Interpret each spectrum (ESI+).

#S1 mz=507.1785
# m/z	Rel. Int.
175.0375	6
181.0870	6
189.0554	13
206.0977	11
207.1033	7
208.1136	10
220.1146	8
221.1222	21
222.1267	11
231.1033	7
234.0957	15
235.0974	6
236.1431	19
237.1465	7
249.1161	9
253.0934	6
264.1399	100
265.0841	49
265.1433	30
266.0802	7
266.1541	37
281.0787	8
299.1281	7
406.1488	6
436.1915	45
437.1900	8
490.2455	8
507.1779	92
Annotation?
Ion formula probably C30H28NaO6+. A better scan would help confirm this. Eluted at 7.5 min.

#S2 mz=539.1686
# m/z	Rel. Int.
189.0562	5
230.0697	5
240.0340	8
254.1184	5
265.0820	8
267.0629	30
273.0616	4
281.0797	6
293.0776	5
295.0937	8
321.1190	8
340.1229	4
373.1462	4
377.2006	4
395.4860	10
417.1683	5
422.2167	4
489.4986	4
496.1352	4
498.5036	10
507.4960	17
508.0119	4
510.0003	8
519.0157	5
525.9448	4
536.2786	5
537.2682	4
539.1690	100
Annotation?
The ion is C30H28NaO8+. A better scan would help confirm this. Eluted at 7.4 min.

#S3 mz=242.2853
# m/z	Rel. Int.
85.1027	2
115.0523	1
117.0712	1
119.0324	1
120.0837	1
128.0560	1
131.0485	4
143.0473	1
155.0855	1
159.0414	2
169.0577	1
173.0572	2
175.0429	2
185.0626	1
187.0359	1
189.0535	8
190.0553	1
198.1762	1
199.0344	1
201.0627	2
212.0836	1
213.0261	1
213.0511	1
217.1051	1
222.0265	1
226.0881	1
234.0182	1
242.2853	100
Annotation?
Ion formula probably C16H36N+. Eluted at 7.4 min.

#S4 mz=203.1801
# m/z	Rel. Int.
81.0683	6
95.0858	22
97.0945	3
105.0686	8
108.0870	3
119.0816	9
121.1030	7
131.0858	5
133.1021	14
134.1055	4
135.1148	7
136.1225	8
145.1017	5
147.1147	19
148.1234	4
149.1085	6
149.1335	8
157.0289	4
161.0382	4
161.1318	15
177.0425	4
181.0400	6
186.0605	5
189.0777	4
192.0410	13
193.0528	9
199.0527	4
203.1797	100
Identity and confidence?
The ion is C15H23+. Eluted at 7.5 min.

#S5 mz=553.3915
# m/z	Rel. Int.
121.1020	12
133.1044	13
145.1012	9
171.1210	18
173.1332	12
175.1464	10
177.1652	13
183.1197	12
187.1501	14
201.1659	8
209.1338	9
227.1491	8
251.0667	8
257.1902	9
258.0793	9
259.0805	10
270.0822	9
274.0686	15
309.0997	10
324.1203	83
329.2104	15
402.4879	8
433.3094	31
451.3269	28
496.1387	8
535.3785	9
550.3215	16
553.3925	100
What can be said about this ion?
Ion formula probably C35H53O5+. Much of the strong signal is not assigned to this ion. Eluted at 7.4 min.

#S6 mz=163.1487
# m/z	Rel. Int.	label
81.0699	29	C6H9+ loss of C6H10
82.0727	3
93.0722	6
95.0896	7
105.0711	3
107.0853	54	C8H11+ loss of C4H8
108.0886	5
109.0677	3
109.0969	2
117.9759	2
120.0896	3
121.1006	4	C9H13+ loss of C3H6
122.0986	2
127.0081	2
135.0986	2
145.0191	3
148.1284	3
163.1488	100	C12H19+ precursor
Best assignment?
The ion is C12H19+. A better scan would help confirm this. Estimated probability 0.95. Eluted at 7.4 min.

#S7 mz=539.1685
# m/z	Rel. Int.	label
151.0767	7
175.0420	4
213.0650	3
227.0327	4	C11H8NaO4+
251.1604	3
254.1179	3
265.0829	7
267.0633	39	C14H12NaO4+
268.0652	5
281.0784	5	C15H14NaO4+
284.0613	4
295.0965	4	C18H15O4+
312.1773	3
321.1140	9
339.1256	4
386.1946	4
433.9407	4
467.1638	3
499.4875	3
507.4975	9
507.9996	3
509.9962	3
526.2064	3
526.2509	3
536.2144	3
536.2615	5
537.2979	3
539.1689	100	C30H28NaO8+ precursor
Annotation?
Likely formula C30H28O8 ([M+Na]+, ion C30H28NaO8+). A better scan would help confirm this. Estimated probability 0.90. Eluted at 7.4 min.

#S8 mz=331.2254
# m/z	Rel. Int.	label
81.0302	65	C3H6NaO+
81.0725	10
85.0658	4	C5H9O+
93.0688	8
99.0414	4	C3H8NaO2+
107.0452	4
108.0911	5
111.0419	70	C4H8NaO2+
123.1170	7	C9H15+
129.0514	8
133.1026	8
135.1160	5
145.0168	8
147.1185	5
149.0602	4	C9H9O2+
161.1341	5
163.1497	28
169.0834	14	C7H14NaO3+
170.1269	4
181.0431	6
203.1816	11
243.1729	91	C15H24NaO+ loss of C4H8O2
244.1754	11
261.1818	21
289.2755	4
291.0644	4
295.1886	4
331.2230	100	C19H32NaO3+ precursor
Identity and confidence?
Ion formula probably C19H32NaO3+. A better scan would help confirm this. Estimated probability 0.71. Eluted at 7.5 min.

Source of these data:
Species: Citrus sinensis
Mass spectrometer: maXis 4G
Preparation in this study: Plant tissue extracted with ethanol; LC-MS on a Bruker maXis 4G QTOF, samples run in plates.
Genotype: rootstock: Swingle
Strain: Hamlin
Hlb disease rating: 3
Material: Roots
Title: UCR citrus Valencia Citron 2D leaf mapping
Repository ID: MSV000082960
